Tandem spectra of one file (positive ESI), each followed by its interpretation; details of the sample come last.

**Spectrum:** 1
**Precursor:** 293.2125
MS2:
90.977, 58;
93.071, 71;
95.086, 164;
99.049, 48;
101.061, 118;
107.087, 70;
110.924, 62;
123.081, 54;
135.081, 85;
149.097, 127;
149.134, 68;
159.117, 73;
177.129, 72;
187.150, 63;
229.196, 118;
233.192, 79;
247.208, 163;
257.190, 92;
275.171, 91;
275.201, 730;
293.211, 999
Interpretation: Mass differences fit CH2O2 to 247.208, C2H4O2 to 233.192, CH2O2 + H2O to 229.196. Low-mass fragments fit 149.134 C11H17+, 107.087 C8H11+, 101.061 C5H9O2+, 95.086 C7H11+, 93.071 C7H9+. Retention time: 139 s. CE 25.

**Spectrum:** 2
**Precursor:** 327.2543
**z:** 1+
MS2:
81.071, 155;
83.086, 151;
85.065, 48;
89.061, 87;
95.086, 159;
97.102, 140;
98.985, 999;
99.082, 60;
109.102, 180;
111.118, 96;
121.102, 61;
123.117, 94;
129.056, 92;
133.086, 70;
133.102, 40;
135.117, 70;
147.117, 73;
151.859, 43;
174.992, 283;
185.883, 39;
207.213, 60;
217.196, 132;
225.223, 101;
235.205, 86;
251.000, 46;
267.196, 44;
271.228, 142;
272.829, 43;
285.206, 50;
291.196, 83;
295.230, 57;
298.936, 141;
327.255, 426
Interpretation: The ion is C19H35O4+. This scan alone may not settle the call. The spectrum may be mixed. Retention time: 137 s. CE 25.

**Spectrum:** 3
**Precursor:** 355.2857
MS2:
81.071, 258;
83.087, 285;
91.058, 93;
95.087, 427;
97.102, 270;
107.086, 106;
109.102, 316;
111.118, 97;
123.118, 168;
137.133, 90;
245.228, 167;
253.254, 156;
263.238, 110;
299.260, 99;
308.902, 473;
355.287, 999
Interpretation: The ion is C21H39O4+. (p = 0.99). Retention time: 138 s. CE 25.
Peaks:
81.071 C6H9+
83.087 C6H11+
95.087 C7H11+
97.102 C7H13+
107.086 C8H11+
109.102 C8H13+
111.118 C8H15+
123.118 C9H15+
137.133 C10H17+
245.228 C18H29+
253.254 C17H33O+
263.238 C18H31O+
299.260 C18H35O3+
355.287 C21H39O4+ precursor

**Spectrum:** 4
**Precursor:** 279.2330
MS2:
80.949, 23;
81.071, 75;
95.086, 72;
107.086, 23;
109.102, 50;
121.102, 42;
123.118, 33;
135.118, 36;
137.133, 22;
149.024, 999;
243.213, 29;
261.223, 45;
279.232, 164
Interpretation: The ion is C18H31O2+. Some main peaks are unassigned, so the spectrum may be mixed. The spectrum may be mixed. Retention time: 136 s. CE 25.

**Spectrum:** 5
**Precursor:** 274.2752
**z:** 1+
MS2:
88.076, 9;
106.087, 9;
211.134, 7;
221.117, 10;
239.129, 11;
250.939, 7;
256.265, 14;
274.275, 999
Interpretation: The ion is C16H36NO2+. Retention time: 138 s. CE 25.

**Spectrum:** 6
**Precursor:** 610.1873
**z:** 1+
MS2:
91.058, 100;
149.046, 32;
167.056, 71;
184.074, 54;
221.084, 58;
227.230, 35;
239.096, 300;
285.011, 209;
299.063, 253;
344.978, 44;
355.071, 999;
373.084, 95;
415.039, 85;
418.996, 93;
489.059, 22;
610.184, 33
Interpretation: Likely siloxane background ion. (p = 0.95). Retention time: 137 s. CE 25.

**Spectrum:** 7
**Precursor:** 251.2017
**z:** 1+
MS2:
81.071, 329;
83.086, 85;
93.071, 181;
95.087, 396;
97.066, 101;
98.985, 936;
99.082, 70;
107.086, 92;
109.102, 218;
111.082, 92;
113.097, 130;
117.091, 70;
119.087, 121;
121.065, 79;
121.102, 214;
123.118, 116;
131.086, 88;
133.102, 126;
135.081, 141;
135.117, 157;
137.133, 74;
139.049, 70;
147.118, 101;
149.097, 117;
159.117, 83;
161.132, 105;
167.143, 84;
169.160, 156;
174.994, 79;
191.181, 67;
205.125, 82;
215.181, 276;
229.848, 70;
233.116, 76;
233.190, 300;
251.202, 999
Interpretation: The ion is C16H27O2+. (p = 1.00). Retention time: 137 s. CE 25.
Peaks:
81.071 C6H9+
83.086 C6H11+
93.071 C7H9+
95.087 C7H11+
97.066 C6H9O+
99.082 C6H11O+
107.086 C8H11+
109.102 C8H13+
111.082 C7H11O+
113.097 C7H13O+
117.091 C6H13O2+
119.087 C9H11+
121.065 C8H9O+
121.102 C9H13+
123.118 C9H15+
131.086 C10H11+
133.102 C10H13+
135.081 C9H11O+
135.117 C10H15+
137.133 C10H17+
147.118 C11H15+
149.097 C10H13O+
169.160 C11H21O+
191.181 C14H23+
215.181 C16H23+
251.202 C16H27O2+ precursor

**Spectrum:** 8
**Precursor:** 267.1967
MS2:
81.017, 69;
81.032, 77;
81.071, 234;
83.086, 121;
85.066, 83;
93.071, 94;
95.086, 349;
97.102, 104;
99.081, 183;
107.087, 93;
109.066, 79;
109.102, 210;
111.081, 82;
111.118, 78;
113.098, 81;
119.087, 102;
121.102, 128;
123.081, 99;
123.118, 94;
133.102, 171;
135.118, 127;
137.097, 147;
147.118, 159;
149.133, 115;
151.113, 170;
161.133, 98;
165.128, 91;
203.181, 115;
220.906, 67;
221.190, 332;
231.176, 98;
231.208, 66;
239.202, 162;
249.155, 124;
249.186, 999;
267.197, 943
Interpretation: The ion is C16H27O3+. (p = 1.00). Retention time: 138 s. CE 25.
Peaks:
81.071 C6H9+
83.086 C6H11+
85.066 C5H9O+
93.071 C7H9+
95.086 C7H11+
97.102 C7H13+
99.081 C6H11O+
107.087 C8H11+
109.066 C7H9O+
109.102 C8H13+
111.081 C7H11O+
111.118 C8H15+
113.098 C7H13O+
119.087 C9H11+
121.102 C9H13+
123.081 C8H11O+
123.118 C9H15+
133.102 C10H13+
135.118 C10H15+
137.097 C9H13O+
147.118 C11H15+
149.133 C11H17+
151.113 C10H15O+
165.128 C11H17O+
203.181 C15H23+
231.176 C16H23O+
239.202 C15H27O2+
267.197 C16H27O3+ precursor

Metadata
Organism: Mus musculus
Instrument: Thermo Q Exactive Plus Orbitrap
Study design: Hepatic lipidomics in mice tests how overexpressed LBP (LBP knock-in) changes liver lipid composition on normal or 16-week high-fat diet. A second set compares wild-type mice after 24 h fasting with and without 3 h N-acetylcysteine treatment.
Genotype: LBP overexpression knock-in (LBP KI/KI)
Treatment: normal diet
Time: 16 weeks
Method: positive mode, reversed phase C18
Material: liver
Dataset: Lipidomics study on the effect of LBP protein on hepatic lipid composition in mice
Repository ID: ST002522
